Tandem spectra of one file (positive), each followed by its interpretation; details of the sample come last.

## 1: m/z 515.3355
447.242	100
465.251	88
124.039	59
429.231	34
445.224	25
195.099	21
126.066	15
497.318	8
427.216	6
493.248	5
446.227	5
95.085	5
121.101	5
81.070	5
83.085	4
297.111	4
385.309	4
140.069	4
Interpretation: Ion formula C31H47O6+; adduct and structure open. A better scan would help confirm this. Much of the strong signal is not assigned to this ion. Retention 287 s.

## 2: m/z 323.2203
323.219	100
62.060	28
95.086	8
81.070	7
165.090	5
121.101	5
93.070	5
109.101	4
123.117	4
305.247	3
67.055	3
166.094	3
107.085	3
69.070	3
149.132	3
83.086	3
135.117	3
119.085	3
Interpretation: Low-mass fragments fit 149.132 C11H17+, 135.117 C10H15+, 123.117 C9H15+, 121.101 C9H13+, 119.085 C9H11+, 109.101 C8H13+, 107.085 C8H11+, 95.086 C7H11+, 93.070 C7H9+, 83.086 C6H11+, 81.070 C6H9+, 69.070 C5H9+, 67.055 C5H7+, 62.060 C2H8NO+. No formula scored well. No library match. Retention 288 s.

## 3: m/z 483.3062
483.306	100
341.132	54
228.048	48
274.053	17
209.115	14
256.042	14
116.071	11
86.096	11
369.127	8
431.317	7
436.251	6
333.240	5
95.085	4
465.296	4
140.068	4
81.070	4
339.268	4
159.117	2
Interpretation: Low-mass fragments fit 116.071 C5H10NO2+, 95.085 C7H11+, 86.096 C5H12N+, 81.070 C6H9+. No formula scored well. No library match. Retention 284 s.

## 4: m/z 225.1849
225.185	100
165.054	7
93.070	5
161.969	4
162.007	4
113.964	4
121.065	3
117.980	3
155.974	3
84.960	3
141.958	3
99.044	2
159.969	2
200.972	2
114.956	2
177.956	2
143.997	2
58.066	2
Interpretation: Ion C14H25O2+, likely [M+H]+ of C14H24O2; structure open. Retention 286 s.

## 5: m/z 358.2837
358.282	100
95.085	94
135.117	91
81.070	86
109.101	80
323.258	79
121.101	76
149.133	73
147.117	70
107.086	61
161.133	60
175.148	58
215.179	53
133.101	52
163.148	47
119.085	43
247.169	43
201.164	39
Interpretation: Low-mass fragments fit 163.148 C12H19+, 161.133 C12H17+, 149.133 C11H17+, 147.117 C11H15+, 135.117 C10H15+, 133.101 C10H13+, 121.101 C9H13+, 119.085 C9H11+, 109.101 C8H13+, 107.086 C8H11+, 95.085 C7H11+, 81.070 C6H9+. Candidate ion formulas, none certain: C22H36N3O+ (94% of fragment height). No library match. Retention 285 s.

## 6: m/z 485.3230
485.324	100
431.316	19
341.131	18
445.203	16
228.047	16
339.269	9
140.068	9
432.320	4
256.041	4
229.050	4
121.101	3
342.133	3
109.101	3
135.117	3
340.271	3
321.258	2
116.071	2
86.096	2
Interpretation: Low-mass fragments fit 135.117 C10H15+, 121.101 C9H13+, 116.071 C5H10NO2+, 109.101 C8H13+, 86.096 C5H12N+. No formula scored well. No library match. Retention 281 s.

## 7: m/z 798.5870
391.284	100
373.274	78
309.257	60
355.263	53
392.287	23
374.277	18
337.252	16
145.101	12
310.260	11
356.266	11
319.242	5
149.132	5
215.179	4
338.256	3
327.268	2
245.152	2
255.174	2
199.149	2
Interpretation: [2M+NH4]+ of C24H38O4; probably 12-Ketolithocholic acid, CC(CCC(=O)O)C1CCC2C3CCC4CC(O)CCC4(C)C3CC(=O)C12C or a near isomer. This ion alone may not settle the call. Retention 284 s.
Peak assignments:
  391.284 = C24H39O4+
  373.274 = C24H37O3+
  355.263 = C24H35O2+
  337.252 = C24H33O+
  319.242 = C24H31+
  309.257 = C23H33+
  149.132 = C11H17+
  145.101 = C11H13+

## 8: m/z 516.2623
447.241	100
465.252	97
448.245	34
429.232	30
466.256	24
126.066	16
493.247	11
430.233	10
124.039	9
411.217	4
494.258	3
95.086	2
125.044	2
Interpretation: Candidate ion formulas, none certain: C25H42NO8S+ (81% of fragment height). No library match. Retention 284 s.

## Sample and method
Species: Mus musculus
Acquired on: Q Exactive
Study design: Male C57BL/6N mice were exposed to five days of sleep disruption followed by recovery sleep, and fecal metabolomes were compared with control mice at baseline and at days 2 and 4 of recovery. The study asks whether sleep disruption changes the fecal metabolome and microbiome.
Strain: C57BL/6N
Method: C18 UHPLC, Q Exactive, positive mode
Material: feces
Study: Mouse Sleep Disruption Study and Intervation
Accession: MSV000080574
